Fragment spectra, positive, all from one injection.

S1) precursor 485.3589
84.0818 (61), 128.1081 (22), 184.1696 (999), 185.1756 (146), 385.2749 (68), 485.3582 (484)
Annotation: Ion formula probably C26H49N2O6+. (p = 0.50). It comes off at 44 s.
Peaks: 84.0818 C5H10N+; 184.1696 C11H22NO+; 385.2749 C25H37O3+; 485.3582 C26H49N2O6+ precursor
Chance of each structure for C26H48N2O6 [M+H]+: CC1(C)CC(O)CC(C)(C)N1CCOC(=O)CCC(=O)OCCN1C(C)(C)CC(O)CC1(C)C (in silico): 0.16; something else: 0.84

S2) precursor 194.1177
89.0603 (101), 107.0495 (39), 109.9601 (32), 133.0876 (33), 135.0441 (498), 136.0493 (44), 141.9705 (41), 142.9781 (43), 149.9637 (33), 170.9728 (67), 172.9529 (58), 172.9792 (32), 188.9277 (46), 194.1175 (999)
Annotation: The ion is C11H16NO2+. This scan alone may not settle the call. (p = 0.94). It comes off at 43 s.
Peaks: 107.0495 C7H7O+ (C4H9NO lost); 135.0441 C8H7O2+ (C3H9N lost); 194.1175 C11H16NO2+ precursor

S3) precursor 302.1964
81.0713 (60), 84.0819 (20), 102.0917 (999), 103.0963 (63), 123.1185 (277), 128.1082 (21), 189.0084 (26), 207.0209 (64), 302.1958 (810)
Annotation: Tentatively CC1(C)CC(OC(=O)CCC(=O)O)CC(C)(C)N1CCO (C15H27NO5, [M+H]+). This scan alone may not settle the call. (p = 0.66). It comes off at 44 s.
Peaks: 102.0917 C5H12NO+; 302.1958 C15H28NO5+ precursor
Chance of each structure for C15H27NO5 [M+H]+: CC1(C)CC(OC(=O)CCC(=O)O)CC(C)(C)N1CCO: 0.66; something else: 0.34

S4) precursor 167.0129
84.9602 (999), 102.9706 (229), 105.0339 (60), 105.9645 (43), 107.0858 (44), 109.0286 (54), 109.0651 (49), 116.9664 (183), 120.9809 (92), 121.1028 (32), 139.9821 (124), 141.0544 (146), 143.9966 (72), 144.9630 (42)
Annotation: Likely inorganic or metal-containing ion. (p = 0.80). It comes off at 42 s.

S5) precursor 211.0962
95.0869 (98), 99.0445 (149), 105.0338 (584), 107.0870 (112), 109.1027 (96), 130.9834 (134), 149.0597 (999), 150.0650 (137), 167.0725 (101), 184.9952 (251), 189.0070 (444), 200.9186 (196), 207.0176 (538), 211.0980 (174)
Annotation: C11H15O4+; most likely C11H14O4 as [M+H]+. No structure assigned. Much of the strong signal is not assigned to this ion. It comes off at 42 s.

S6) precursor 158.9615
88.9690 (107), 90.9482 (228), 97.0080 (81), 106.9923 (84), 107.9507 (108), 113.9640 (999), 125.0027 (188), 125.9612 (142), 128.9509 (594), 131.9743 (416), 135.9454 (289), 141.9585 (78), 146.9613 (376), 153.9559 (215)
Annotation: Likely inorganic or metal-containing ion. (p = 0.80). It comes off at 43 s.

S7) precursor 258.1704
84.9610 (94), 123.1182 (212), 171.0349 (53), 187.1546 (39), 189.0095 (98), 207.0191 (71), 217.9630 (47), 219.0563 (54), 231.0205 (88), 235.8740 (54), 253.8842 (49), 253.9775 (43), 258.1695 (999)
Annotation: Ion formula probably C13H24NO4+. This scan alone may not settle the call. It comes off at 43 s.

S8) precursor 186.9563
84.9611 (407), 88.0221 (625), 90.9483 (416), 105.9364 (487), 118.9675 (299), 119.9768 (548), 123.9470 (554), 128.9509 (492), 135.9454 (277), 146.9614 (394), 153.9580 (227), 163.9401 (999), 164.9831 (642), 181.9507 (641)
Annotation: Likely inorganic or metal-containing ion. (p = 0.80). It comes off at 41 s.

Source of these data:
Species named by the depositors: Bike
Acquired on: Q Exactive
Preparation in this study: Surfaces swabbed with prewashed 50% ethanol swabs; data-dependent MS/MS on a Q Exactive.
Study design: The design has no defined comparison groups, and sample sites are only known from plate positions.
Sample metadata: extract: 50% ethanol swab; setting: bike and helmet surfaces; material: swab of bike, helmet or lock surface
Data set: Wide MS Course Human Habitat Group 1
MassIVE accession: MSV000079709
